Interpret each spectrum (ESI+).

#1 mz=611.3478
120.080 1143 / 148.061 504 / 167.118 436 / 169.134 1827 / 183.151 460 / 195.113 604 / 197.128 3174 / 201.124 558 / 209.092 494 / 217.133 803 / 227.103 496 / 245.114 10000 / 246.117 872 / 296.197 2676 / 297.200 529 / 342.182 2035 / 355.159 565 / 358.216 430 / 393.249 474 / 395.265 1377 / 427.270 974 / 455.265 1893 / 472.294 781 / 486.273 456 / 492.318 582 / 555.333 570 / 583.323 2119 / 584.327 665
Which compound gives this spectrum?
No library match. Formula: undetermined. Fragments with one fitting formula: 169.134 C9H17N2O+, 120.080 C8H10N+. Observed at 5.2 min.

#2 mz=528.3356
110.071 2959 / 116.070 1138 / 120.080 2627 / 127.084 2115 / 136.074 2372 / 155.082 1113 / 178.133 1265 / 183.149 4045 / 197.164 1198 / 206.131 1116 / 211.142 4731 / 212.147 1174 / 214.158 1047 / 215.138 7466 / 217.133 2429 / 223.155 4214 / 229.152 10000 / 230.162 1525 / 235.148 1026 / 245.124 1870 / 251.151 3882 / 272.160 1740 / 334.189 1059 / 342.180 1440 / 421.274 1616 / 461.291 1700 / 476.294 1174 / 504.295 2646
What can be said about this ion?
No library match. Formula: undetermined. Fragments with one fitting formula: 120.080 C8H10N+, 116.070 C5H10NO2+. Commonly read as 120.080 (phenylalanine immonium), though other structures fit. Observed at 5.2 min.

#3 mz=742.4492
127.086 1270 C6H11N2O+ / 155.081 3672 C7H11N2O2+ / 183.149 7637 C10H19N2O+ / 184.152 1147 / 211.144 10000 C11H19N2O2+ / 212.145 971 / 215.138 930 C10H19N2O3+ / 217.133 974 C13H17N2O+ / 229.155 1106 C11H21N2O3+ / 230.113 1627 / 231.171 2742 / 245.125 1327 / 268.167 953 / 274.155 892 / 284.139 2544 C16H18N3O2+ / 302.150 2642 C16H20N3O3+ / 324.229 3809 / 371.208 1351 / 399.204 2903 / 441.307 8784 / 442.311 2462 / 484.294 1938 / 512.287 4031 C27H38N5O5+ / 513.292 1082 / 597.374 2069 / 625.370 3411 / 626.376 1454 / 742.450 6064 C38H60N7O8+ precursor
What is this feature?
[M+H]+ of C38H59N7O8; a weak lead is CCC(C)C(NC(=O)C(NC(=O)C1CCCN1C(=O)C(Cc1ccccc1)NC(=O)C1CCCN1C(=O)CN)C(C)CC)C(=O)NC(C(=O)O)C(C)C or something close to it. Likely class: Polypeptides. Observed at 5.2 min.
Possible structures for C38H59N7O8 [M+H]+ (probability): CCC(C)C(NC(=O)C(NC(=O)C1CCCN1C(=O)C(Cc1ccccc1)NC(=O)C1CCCN1C(=O)CN)C(C)CC)C(=O)NC(C(=O)O)C(C)C (42%) | CCC(C)C(NC(=O)C1CCCN1C(=O)C(Cc1ccccc1)NC(=O)C1CCCN1C(=O)CN)C(=O)NC(CC(C)C)C(=O)NC(C(=O)O)C(C)C (12%) | something else (46%)

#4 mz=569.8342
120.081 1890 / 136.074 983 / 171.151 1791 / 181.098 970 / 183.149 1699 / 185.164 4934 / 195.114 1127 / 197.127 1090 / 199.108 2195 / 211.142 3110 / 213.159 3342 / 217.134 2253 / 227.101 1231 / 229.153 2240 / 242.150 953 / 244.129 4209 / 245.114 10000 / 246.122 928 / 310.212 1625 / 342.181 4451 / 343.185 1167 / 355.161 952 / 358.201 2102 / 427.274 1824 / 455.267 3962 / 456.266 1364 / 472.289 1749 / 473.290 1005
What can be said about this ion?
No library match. Formula: undetermined. Fragments with one fitting formula: 120.081 C8H10N+. Commonly read as 120.081 (phenylalanine immonium), though other structures fit. Observed at 5.2 min.

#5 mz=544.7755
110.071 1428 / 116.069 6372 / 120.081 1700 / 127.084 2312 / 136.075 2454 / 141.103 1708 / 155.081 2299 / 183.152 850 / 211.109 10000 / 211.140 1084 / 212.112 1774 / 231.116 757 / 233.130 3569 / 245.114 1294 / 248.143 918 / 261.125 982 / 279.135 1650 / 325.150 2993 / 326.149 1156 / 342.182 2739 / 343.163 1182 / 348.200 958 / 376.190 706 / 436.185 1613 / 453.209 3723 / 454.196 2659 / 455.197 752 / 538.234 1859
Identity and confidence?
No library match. Formula: undetermined. Fragments with one fitting formula: 120.081 C8H10N+, 116.069 C5H10NO2+. Commonly read as 120.081 (phenylalanine immonium), though other structures fit. Observed at 5.2 min.

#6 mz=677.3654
116.070 2325 C5H10NO2+ / 127.086 1242 C6H11N2O+ / 136.074 1831 / 155.079 3713 / 156.084 1242 / 183.148 10000 C10H19N2O+ / 209.093 1256 / 211.144 5532 C11H19N2O2+ / 212.116 1664 C13H14N3+ / 217.137 1582 / 223.145 1799 C17H19+ / 229.157 5566 C16H21O+ / 230.116 2325 C14H16NO2+ / 240.114 1219 / 244.130 1718 / 245.113 2539 / 279.174 1442 / 284.136 1323 / 302.148 1818 C16H20N3O3+ / 326.211 1519 C21H28NO2+ / 337.228 2185 C22H29N2O+ / 340.158 1224 C14H22N5O5+ / 340.193 1283 / 341.185 1368 C20H25N2O3+ / 344.185 1836 / 360.197 1296 C24H26NO2+ / 376.224 4592 / 484.281 1283
What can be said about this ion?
Likely formula C36H48N6O7 ([M+H]+, ion C36H49N6O7+). Likely class: Polypeptides. A better scan would help confirm this. Observed at 5.2 min.

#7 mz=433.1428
143.048 114 / 171.045 5527 / 171.083 179 / 172.048 749 / 181.066 894 C10H13OS+ / 182.067 187 / 199.076 10000 C10H15O2S+ / 200.080 1356
What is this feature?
Likely CCOc1ccc2ccccc2c1C(=O)NC(C(=O)O)C1NC(C(=O)O)C(C)(C)S1 (C21H24N2O6S, [M+H]+). Observed at 5.3 min.
Possible structures for C21H24N2O6S [M+H]+ (probability): CCOc1ccc2ccccc2c1C(=O)NC(C(=O)O)C1NC(C(=O)O)C(C)(C)S1 (70%) | something else (30%)

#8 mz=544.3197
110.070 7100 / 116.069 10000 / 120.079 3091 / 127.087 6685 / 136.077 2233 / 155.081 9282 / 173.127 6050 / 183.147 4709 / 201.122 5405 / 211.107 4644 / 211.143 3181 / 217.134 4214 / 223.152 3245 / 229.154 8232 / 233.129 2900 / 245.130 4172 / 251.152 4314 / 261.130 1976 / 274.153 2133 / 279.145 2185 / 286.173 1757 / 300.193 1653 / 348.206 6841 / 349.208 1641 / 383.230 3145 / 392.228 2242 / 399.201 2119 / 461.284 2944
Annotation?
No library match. Formula: undetermined. Fragments with one fitting formula: 127.087 C6H11N2O+, 116.069 C5H10NO2+. Observed at 5.3 min.

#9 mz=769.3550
115.086 186 C5H11N2O+ / 183.147 371 / 197.130 270 / 205.120 197 / 211.145 399 / 217.133 229 C13H17N2O+ / 226.121 514 / 227.114 208 / 229.154 779 / 230.116 467 / 233.130 198 / 245.129 421 / 263.137 479 / 310.208 171 / 326.212 233 / 340.158 182 / 342.184 246 / 344.183 215 / 453.256 183 / 473.273 169 / 509.245 203 / 527.286 189 / 558.357 174 / 583.325 290 / 626.293 274 / 668.404 196 / 672.306 746 / 769.353 10000 C39H50N6NaO9+ precursor
Identity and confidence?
Best ion formula, uncertain: C39H50N6NaO9+. This ion alone may not settle the call. Observed at 5.3 min.

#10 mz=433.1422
110.070 278 / 120.082 340 / 129.102 316 / 136.073 265 / 171.042 5190 / 172.043 1080 / 181.066 1185 C10H13OS+ / 183.146 470 / 186.120 257 / 198.103 281 / 199.076 10000 C13H11O2+ / 200.078 1943 / 201.076 284 / 211.143 286 / 217.118 243 / 229.160 321 / 239.067 267 / 259.125 397 / 275.113 270 / 302.148 467 / 310.164 359 / 328.222 265 / 329.087 246 / 354.168 267 / 361.199 292 / 375.204 284 / 381.662 248 / 425.199 273
Best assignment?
[M+H]+ of C21H24N2O6S; best candidate, uncertain: CCOc1ccc2ccccc2c1C(=O)NC(C(=O)O)C1NC(C(=O)O)C(C)(C)S1. Observed at 5.3 min.
Possible structures for C21H24N2O6S [M+H]+ (probability): CCOc1ccc2ccccc2c1C(=O)NC(C(=O)O)C1NC(C(=O)O)C(C)(C)S1 (67%) | something else (33%)

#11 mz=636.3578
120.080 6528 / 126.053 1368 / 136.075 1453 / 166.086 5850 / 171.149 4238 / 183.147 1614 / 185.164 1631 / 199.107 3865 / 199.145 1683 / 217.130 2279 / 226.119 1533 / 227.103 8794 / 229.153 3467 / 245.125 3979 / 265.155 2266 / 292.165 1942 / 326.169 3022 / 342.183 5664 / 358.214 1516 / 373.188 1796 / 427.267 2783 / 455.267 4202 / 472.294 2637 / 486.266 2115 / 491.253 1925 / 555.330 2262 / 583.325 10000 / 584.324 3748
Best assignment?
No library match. Formula: undetermined. Fragments with one fitting formula: 120.080 C8H10N+. Commonly read as 120.080 (phenylalanine immonium), though other structures fit. Observed at 5.5 min.

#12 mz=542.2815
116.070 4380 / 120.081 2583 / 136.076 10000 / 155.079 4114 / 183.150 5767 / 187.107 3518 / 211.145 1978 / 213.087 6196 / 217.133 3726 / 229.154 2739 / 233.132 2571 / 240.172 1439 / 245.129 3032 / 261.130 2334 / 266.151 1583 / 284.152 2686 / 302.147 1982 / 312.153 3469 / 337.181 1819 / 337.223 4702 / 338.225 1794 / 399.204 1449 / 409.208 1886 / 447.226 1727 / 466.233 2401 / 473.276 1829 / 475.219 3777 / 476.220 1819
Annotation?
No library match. Formula: undetermined. Fragments with one fitting formula: 120.081 C8H10N+, 116.070 C5H10NO2+. Commonly read as 120.081 (phenylalanine immonium), though other structures fit. Observed at 5.9 min.

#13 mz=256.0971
86.102 431 / 95.089 461 / 100.113 514 / 115.052 1340 C9H7+ (C6H7NO3 lost) / 129.071 404 / 141.070 901 C11H9+ (C4H5NO3 lost) / 142.074 435 / 143.050 1538 / 144.051 378 / 154.062 470 / 171.043 9727 C11H7O2+ (C4H7NO lost) / 171.085 417 / 172.046 1403 / 172.083 532 / 173.052 624 / 181.056 712 / 182.060 10000 C12H8NO+ (C3H6O2 lost) / 183.066 3552 / 183.133 461 / 184.072 571 / 189.115 563 / 193.039 519 / 199.075 2593 C13H11O2+ (C2H3NO lost) / 201.077 435 / 212.098 404 / 212.239 3169 / 227.057 1293 / 228.066 1208 C13H10NO3+ (C2H4 lost)
Which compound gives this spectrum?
Likely formula C15H13NO3 ([M+H]+, ion C15H14NO3+). Observed at 6.1 min.

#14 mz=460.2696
83.083 198 / 85.027 203 / 91.037 367 / 99.041 201 / 103.035 163 / 103.053 188 / 105.067 264 / 107.085 923 C8H11+ / 111.042 535 C6H7O2+ / 117.065 201 / 119.085 10000 C9H11+ / 120.087 1208 / 121.067 180 / 128.973 162 / 129.054 465 C6H9O3+ / 133.064 710 C9H9O+ / 135.079 7729 C9H11O+ / 136.083 647 / 154.154 154 / 161.096 223 / 199.075 201 / 207.107 213 / 264.140 185 / 281.140 221 / 399.209 185 / 415.215 241 / 443.033 173 / 460.269 200 C26H38NO6+ precursor
What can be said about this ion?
The ion is C26H38NO6+. A better scan would help confirm this. Observed at 6.2 min.

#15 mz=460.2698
107.084 2294 C8H11+ / 111.041 409 / 117.063 433 / 119.084 10000 C9H11+ / 120.087 468 / 121.087 232 / 127.108 199 / 129.055 439 C6H9O3+ / 133.064 470 C9H9O+ / 135.080 2769 C9H11O+ / 136.079 289 / 147.065 293 / 167.054 187 / 167.075 222 / 167.112 204 / 199.067 199 / 199.155 206 / 207.098 271 / 220.071 214 / 223.088 258 / 248.116 201 / 249.064 527 / 263.087 175 / 266.127 287 / 283.106 183 / 353.064 189 / 415.202 344 / 415.225 295
What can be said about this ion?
The ion is C26H38NO6+. A better scan would help confirm this. Observed at 6.2 min.

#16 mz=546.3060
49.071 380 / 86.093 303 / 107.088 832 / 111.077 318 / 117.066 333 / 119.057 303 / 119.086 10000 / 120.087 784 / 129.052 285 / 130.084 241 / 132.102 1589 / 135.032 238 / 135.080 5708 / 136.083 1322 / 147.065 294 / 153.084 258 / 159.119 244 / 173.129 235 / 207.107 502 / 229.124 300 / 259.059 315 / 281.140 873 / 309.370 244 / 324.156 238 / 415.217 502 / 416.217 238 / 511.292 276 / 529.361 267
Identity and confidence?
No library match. Formula: undetermined. Fragments with one fitting formula: 132.102 C6H14NO2+, 119.086 C9H11+. Observed at 6.2 min.

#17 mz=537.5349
89.060 115 / 96.078 114 / 124.082 156 / 187.070 111 / 256.260 147 / 261.138 113 / 281.059 132 / 281.295 1477 C18H37N2+ / 282.280 10000 C18H36NO+ / 283.283 2288 / 284.286 125 / 299.305 1703 C18H39N2O+ / 300.067 281 / 300.315 173 / 301.303 150 / 415.038 140 / 537.531 339 C34H69N2O2+ precursor
Best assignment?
[M+H]+ of C34H68N2O2; a weak lead is N-[2-(hexadecanoylamino)ethyl]hexadecanamide, CCCCCCCCCCCCCCCC(=O)NCCNC(=O)CCCCCCCCCCCCCCC or something close to it. Likely class: Fatty Acyls. Observed at 6.4 min.
Possible structures for C34H68N2O2 [M+H]+ (probability): N-[2-(hexadecanoylamino)ethyl]hexadecanamide, CCCCCCCCCCCCCCCC(=O)NCCNC(=O)CCCCCCCCCCCCCCC (67%) | something else (33%)

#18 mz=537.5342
81.068 127 / 147.066 124 / 254.250 148 / 281.054 148 / 281.298 1033 / 282.279 10000 C18H36NO+ / 283.284 1072 / 299.060 217 / 299.306 1400 C18H39N2O+ / 300.310 535 / 344.984 148 / 355.073 132
Identity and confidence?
[M+H]+ of C34H68N2O2; a weak lead is N-[2-(hexadecanoylamino)ethyl]hexadecanamide, CCCCCCCCCCCCCCCC(=O)NCCNC(=O)CCCCCCCCCCCCCCC or something close to it. Likely class: Fatty Acyls. Observed at 6.4 min.
Possible structures for C34H68N2O2 [M+H]+ (probability): N-[2-(hexadecanoylamino)ethyl]hexadecanamide, CCCCCCCCCCCCCCCC(=O)NCCNC(=O)CCCCCCCCCCCCCCC (68%) | something else (32%)

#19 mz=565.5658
166.096 436 / 169.132 327 / 193.008 300 / 269.149 307 / 281.255 405 C17H33N2O+ / 281.297 2277 / 282.279 10000 C18H36NO+ / 283.283 2191 / 292.231 366 / 298.228 311 / 299.309 2273 / 300.310 467 / 309.327 2778 C20H41N2+ / 310.310 7393 C20H40NO+ / 311.274 342 / 311.316 2159 / 312.314 677 / 327.336 2012 C20H43N2O+ / 328.332 486 / 337.365 447 / 357.146 424 / 469.252 522 / 562.430 307 / 565.565 1004 C36H73N2O2+ precursor
Which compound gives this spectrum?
[M+H]+ of C36H72N2O2; probably N-[2-(hexadecanoylamino)ethyl]octadecanamide, CCCCCCCCCCCCCCCCCC(=O)NCCNC(=O)CCCCCCCCCCCCCCC or a near isomer. Likely class: Fatty Acyls. Observed at 6.5 min.
Possible structures for C36H72N2O2 [M+H]+ (probability): N-[2-(hexadecanoylamino)ethyl]octadecanamide, CCCCCCCCCCCCCCCCCC(=O)NCCNC(=O)CCCCCCCCCCCCCCC (73%) | something else (27%)

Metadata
Species: Staphylococcus aureus
MS platform: impact
Study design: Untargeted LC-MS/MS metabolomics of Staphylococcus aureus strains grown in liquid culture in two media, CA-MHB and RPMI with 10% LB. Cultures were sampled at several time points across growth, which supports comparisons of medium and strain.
Sample metadata: strain: D712; time: 1.50 h; medium: CA-MHB; method: positive polarity, MS2
Project: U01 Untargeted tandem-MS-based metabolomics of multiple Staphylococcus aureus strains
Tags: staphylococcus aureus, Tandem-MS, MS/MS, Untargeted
